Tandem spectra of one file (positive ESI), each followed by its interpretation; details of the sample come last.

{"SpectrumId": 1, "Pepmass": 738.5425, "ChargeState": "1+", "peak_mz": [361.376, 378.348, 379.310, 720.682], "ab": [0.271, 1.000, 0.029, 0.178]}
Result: The ion is C42H77NO7P+. Class: Glycerophospholipids. This scan alone may not settle the call. Retention time: 3462 s.

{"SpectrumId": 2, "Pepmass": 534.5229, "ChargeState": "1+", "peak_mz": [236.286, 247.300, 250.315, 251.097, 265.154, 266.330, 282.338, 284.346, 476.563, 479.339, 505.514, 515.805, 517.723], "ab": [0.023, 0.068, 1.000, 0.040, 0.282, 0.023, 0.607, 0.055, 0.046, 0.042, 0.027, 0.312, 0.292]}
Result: The ion is C35H68NO2+. This scan alone may not settle the call. Much of the strong signal is not assigned to this ion. Retention time: 3510 s.

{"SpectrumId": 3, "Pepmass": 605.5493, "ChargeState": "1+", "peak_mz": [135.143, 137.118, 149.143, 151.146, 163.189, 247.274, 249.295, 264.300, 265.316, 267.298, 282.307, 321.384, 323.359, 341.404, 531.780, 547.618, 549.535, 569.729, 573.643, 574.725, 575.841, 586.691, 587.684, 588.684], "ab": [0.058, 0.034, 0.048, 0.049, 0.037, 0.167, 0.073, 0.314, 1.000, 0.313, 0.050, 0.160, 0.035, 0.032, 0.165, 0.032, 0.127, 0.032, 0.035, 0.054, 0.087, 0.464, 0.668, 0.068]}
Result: The ion is C39H73O4+. This scan alone may not settle the call. Retention time: 3374 s.

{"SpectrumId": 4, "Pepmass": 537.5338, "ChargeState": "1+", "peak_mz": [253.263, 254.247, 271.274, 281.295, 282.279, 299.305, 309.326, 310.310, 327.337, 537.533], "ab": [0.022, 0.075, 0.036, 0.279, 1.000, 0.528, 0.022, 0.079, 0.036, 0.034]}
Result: Assigned ions: 299.305 C18H39N2O+, 282.279 C18H36NO+, 281.295 C18H37N2+. Likely formula C34H68N2O2 ([M+H]+, ion C34H69N2O2+). Class: Fatty Acyls. Retention time: 3504 s.
Ranked candidates for C34H68N2O2 [M+H]+: N-[2-(hexadecanoylamino)ethyl]hexadecanamide, CCCCCCCCCCCCCCCC(=O)NCCNC(=O)CCCCCCCCCCCCCCC 30%; CCCCCCCCCCCCCCCCCC(=O)NCCNC(=O)CCCCCCCCCCCCC (in silico) 4%; not listed 66%

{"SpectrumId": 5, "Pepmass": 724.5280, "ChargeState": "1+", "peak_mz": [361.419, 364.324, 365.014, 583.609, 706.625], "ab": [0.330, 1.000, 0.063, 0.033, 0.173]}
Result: The ion is C41H75NO7P+. Class: Glycerophospholipids. This scan alone may not settle the call. Retention time: 3392 s.

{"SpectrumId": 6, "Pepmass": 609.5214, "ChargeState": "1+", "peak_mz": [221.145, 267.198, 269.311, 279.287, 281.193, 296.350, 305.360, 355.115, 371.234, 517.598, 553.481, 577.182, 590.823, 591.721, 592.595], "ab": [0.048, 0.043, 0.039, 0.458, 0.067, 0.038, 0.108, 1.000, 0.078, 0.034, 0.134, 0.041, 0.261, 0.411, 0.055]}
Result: Best ion formula, uncertain: C41H69O3+. This ion alone may not settle the call. Retention time: 3423 s.

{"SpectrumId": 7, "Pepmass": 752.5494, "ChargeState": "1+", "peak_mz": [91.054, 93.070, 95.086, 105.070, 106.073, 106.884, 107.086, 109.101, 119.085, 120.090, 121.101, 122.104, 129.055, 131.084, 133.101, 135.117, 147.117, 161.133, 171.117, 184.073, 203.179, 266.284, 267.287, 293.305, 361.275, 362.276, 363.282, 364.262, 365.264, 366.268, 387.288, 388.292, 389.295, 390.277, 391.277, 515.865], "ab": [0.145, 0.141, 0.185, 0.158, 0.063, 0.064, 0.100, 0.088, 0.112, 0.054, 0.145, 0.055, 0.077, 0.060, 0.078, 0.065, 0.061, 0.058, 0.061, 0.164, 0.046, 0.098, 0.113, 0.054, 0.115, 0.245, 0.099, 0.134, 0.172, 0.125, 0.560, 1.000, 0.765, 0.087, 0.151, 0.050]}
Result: By mass alone: 161.133 C12H17+, 147.117 C11H15+, 135.117 C10H15+, 107.086 C8H11+, 95.086 C7H11+. No formula scored well. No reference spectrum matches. Retention time: 3421 s.

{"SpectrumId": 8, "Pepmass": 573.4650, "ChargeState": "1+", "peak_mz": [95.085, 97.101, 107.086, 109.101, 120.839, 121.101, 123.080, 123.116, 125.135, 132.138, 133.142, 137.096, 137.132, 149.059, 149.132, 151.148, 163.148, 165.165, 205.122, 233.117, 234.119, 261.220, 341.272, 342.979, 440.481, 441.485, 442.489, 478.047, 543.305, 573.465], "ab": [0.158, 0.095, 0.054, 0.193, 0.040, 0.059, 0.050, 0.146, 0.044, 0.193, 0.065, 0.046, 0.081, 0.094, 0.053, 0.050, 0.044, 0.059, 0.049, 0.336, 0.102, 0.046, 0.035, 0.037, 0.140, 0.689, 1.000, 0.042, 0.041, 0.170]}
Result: By mass alone: 165.165 C12H21+, 137.132 C10H17+, 132.138 C7H18NO+, 109.101 C8H13+, 97.101 C7H13+. No formula scored well. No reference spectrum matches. Retention time: 3532 s.

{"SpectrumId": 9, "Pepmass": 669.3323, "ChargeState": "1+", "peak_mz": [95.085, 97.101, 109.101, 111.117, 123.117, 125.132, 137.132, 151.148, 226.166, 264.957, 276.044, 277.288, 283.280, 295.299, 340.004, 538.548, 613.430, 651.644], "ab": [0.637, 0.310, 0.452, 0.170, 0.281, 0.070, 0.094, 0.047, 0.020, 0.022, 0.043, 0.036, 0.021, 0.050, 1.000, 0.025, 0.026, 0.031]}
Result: By mass alone: 125.132 C9H17+, 111.117 C8H15+, 97.101 C7H13+. No formula scored well. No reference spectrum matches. Retention time: 3446 s.

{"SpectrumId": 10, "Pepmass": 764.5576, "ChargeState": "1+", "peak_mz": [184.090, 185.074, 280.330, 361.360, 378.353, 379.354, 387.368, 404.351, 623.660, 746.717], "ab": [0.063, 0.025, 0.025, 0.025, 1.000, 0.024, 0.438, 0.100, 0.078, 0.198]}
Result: The ion is C44H79NO7P+. Class: Glycerophospholipids. This scan alone may not settle the call. Retention time: 3500 s.

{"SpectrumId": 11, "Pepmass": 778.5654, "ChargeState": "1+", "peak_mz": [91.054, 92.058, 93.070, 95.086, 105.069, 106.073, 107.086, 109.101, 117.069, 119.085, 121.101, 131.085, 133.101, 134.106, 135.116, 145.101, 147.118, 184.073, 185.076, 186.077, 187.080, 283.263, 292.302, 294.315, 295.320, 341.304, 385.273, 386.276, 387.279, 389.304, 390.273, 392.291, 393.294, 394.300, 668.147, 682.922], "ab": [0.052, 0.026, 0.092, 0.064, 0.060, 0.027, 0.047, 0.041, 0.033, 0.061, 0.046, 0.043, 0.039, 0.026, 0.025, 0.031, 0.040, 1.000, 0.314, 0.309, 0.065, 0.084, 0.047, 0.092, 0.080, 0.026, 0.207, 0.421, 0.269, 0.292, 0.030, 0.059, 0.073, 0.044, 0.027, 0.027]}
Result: Best ion formula, uncertain: C45H81NO7P+. This scan alone may not settle the call. Retention time: 3528 s.

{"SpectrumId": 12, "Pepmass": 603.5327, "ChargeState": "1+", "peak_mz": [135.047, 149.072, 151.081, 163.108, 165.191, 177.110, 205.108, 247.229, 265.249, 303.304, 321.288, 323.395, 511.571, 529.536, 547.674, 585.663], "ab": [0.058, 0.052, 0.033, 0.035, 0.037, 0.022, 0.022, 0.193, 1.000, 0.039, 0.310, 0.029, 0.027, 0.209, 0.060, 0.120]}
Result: Neutral losses: C2H2O3 to 529.536. Fragment formulas: 529.536 C37H69O+, 265.249 C18H33O+. Best ion formula, uncertain: C39H71O4+. Retention time: 3452 s.

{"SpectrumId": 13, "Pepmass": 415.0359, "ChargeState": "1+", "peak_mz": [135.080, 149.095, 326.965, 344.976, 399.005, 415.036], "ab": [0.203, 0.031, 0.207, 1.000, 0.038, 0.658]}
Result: Reads as inorganic or metal-containing ion. Retention time: 3378 s.

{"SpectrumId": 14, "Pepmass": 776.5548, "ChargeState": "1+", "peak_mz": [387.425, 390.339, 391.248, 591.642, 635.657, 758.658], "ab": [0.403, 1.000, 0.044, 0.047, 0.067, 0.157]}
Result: Best ion formula, uncertain: C45H79NO7P+. Retention time: 3440 s.

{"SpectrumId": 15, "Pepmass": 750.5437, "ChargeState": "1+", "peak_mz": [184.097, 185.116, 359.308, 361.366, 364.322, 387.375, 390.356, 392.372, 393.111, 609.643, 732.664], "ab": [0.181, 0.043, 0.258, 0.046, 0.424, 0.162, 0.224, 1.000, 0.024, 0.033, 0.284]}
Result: Best ion formula, uncertain: C43H77NO7P+. This scan alone may not settle the call. Much of the strong signal is not assigned to this ion. Retention time: 3492 s.

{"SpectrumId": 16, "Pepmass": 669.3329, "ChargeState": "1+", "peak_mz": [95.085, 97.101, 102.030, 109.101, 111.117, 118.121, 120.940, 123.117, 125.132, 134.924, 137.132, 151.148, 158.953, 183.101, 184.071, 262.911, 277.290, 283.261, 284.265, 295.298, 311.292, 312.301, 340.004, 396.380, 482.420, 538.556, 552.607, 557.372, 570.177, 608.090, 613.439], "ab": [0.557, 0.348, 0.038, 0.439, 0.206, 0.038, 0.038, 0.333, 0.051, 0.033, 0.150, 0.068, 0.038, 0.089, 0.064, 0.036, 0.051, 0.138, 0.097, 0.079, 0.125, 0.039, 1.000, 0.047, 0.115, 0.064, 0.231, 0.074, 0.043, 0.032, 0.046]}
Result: By mass alone: 151.148 C11H19+, 125.132 C9H17+, 111.117 C8H15+, 97.101 C7H13+. Ranked ion formulas (unconfirmed): C32H55NaO11P+ 0.08. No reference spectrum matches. Retention time: 3510 s.

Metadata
Species: Homo sapiens
Acquired on: LTQ Orbitrap Velos
Method: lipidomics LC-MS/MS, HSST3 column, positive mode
Treatment: mock infection (control)
Material: primary lung fibroblasts
Time: 24 h
Dataset: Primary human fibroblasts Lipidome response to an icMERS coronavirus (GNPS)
